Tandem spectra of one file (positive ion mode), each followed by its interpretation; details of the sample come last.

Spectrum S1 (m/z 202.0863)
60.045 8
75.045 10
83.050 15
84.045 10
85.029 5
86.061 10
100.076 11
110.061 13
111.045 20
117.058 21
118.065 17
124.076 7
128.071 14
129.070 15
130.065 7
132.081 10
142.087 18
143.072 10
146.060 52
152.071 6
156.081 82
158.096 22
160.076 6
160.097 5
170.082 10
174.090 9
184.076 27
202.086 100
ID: Mass differences fit H2O to 184.076, CO2 to 158.096, CH2O2 to 156.081. Small ions: 160.076 C10H10NO+, 152.071 C8H10NO2+, 132.081 C9H10N+, 130.065 C9H8N+, 129.070 C10H9+, 124.076 C7H10NO+, 118.065 C8H8N+, 110.061 C6H8NO+, 84.045 C4H6NO+, 83.050 C5H7O+, 75.045 C3H7O2+. RT = 138 s

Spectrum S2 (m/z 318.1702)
69.070 2 C5H9+
72.081 3 C4H10N+
74.097 8 C4H12N+
81.071 3 C6H9+
84.045 4 C4H6NO+
86.097 2 C5H12N+
95.050 2 C6H7O+
98.060 3 C5H8NO+
99.044 4 C5H7O2+
112.040 2 C5H6NO2+
126.055 3 C6H8NO2+ loss of C12H16O2
130.066 3 C9H8N+ loss of C9H16O4
138.055 3 C7H8NO2+ loss of C11H16O2
149.059 4 C9H9O2+ loss of C9H15NO2
161.060 3 C10H9O2+ loss of C8H15NO2
163.076 3 C10H11O2+ loss of C8H13NO2
188.850 2
205.819 2
223.744 3
230.119 3 C14H16NO2+ loss of C4H8O2
272.130 3
286.146 3 C17H20NO3+ loss of CH4O
300.197 5
301.120 3
318.170 100 C18H24NO4+ (precursor)
ID: Ion formula probably C18H24NO4+. Estimated probability 0.55. RT = 139 s

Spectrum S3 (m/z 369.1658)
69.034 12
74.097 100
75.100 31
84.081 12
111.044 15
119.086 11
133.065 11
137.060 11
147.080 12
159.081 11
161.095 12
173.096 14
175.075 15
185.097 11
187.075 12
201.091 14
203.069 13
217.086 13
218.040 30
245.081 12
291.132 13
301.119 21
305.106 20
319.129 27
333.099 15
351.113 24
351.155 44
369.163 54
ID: Small ions: 119.086 C9H11+, 111.044 C6H7O2+, 84.081 C5H10N+, 74.097 C4H12N+, 69.034 C4H5O+. RT = 140 s

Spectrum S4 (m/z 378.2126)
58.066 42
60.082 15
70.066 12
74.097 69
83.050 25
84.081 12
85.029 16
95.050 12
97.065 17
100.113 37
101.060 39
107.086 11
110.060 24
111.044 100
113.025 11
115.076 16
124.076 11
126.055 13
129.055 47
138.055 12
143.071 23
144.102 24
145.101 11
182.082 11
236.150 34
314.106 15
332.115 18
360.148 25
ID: Candidate ion formulas, none certain: C17H32NO8+, score 0.72. Under C17H32NO8+: peaks explained: 236.150 C10H22NO5+, 182.082 C9H12NO3+, 145.101 C11H13+, 143.071 C7H11O3+, 129.055 C6H9O3+, 115.076 C6H11O2+, 111.044 C6H7O2+, 107.086 C8H11+, 101.060 C5H9O2+, 97.065 C6H9O+, 95.050 C6H7O+, 85.029 C4H5O2+, 83.050 C5H7O+. RT = 142 s

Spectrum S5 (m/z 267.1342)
95.049 14 C6H7O+ loss of C7H12N2O3
105.070 15 C8H9+ loss of C5H10N2O4
119.086 14 C9H11+ loss of C4H8N2O4
121.065 15 C8H9O+ loss of C5H10N2O3
124.076 13 C7H10NO+ loss of C6H9NO3
133.065 14 C9H9O+ loss of C4H10N2O3
138.091 17 C8H12NO+ loss of C5H7NO3
147.081 20 C10H11O+ loss of C3H8N2O3
149.060 13 C9H9O2+ loss of C4H10N2O2
151.075 18 C9H11O2+ loss of C4H8N2O2
161.059 18 C10H9O2+ loss of C3H10N2O2
161.096 21 C11H13O+ loss of C2H6N2O3
165.090 15
175.075 27
177.091 12 C11H13O2+ loss of C2H6N2O2
179.070 17 C10H11O3+ loss of C3H8N2O
193.085 17
203.069 13
207.114 15 C11H15N2O2+ loss of C2H4O2
218.929 22
221.130 13
222.112 21
235.109 20 C12H15N2O3+ loss of CH4O
249.086 13
249.125 32 C13H17N2O3+ loss of H2O
249.160 20
250.107 24 C13H16NO4+ loss of NH3
267.134 100 C13H19N2O4+ (precursor)
ID: Ion formula probably C13H19N2O4+. Estimated probability 0.59. RT = 143 s

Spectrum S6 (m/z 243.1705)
70.066 97 C4H8N+ loss of C8H15NO3
71.050 7 C4H7O+ loss of C8H16N2O2
82.065 8 C5H8N+ loss of C7H15NO3
84.081 9 C5H10N+ loss of C7H13NO3
86.097 41 C5H12N+ loss of C7H11NO3
95.050 8 C6H7O+ loss of C6H16N2O2
107.086 7 C8H11+ loss of C4H12N2O3
109.065 12 C7H9O+ loss of C5H14N2O2
123.044 8 C7H7O2+ loss of C5H16N2O
123.080 10 C8H11O+ loss of C4H12N2O2
130.086 100 C6H12NO2+ loss of C6H11NO
135.080 7 C9H11O+ loss of C3H12N2O2
137.060 7
141.054 8 C7H9O3+ loss of C5H14N2
143.085 13 C11H11+ loss of CH12N2O3
155.085 11
165.091 8 C10H13O2+ loss of C2H10N2O
169.102 11
179.070 10
183.065 7
183.081 8
183.115 9
187.076 9
187.111 8
197.097 10
197.132 11
218.923 18
243.173 9 C12H23N2O3+ (precursor)
ID: C12H23N2O3+; most likely C12H22N2O3 as [M+H]+. No structure assigned. Likely class: Carboxylic acids and derivatives. A better scan would help confirm this. Estimated probability 0.91. RT = 146 s

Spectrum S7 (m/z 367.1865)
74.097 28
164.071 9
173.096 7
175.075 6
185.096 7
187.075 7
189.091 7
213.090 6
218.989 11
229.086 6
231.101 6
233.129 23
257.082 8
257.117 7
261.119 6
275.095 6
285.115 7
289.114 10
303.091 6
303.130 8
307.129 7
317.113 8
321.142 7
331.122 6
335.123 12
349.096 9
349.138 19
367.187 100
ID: Ion formula probably C18H27N2O6+. This ion alone may not settle the call. RT = 156 s

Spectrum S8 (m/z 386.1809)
57.071 12 C4H9+
74.097 100 C4H12N+
84.045 11 C4H6NO+
84.081 6 C5H10N+
86.061 5 C4H8NO+
86.097 6 C5H12N+
89.060 37 C4H9O2+
96.044 4 C5H6NO+
97.065 5 C6H9O+
110.061 5 C6H8NO+
126.055 14 C6H8NO2+
133.086 12 C6H13O3+
137.024 20 C7H5O3+
140.071 7 C7H10NO2+
154.087 5 C8H12NO2+
173.097 5 C12H13O+
186.113 5 C9H16NO3+
192.068 5
194.082 12 C10H12NO3+ loss of C8H16O5
204.068 4
293.102 5 C15H17O6+ loss of C3H11NO2
311.675 8
335.113 5
336.288 4
353.125 6
370.132 4
ID: Ion formula probably C18H28NO8+. Estimated probability 0.81. RT = 174 s

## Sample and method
Source given for the study: environmental samples
Acquired on: Q Exactive HF
Preparation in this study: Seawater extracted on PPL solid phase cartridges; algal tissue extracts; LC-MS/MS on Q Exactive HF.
Sample metadata: water position: Mid_water; setting: kelp forest site 2; material: seawater dissolved organic matter; extract: PPL solid phase extraction
Title: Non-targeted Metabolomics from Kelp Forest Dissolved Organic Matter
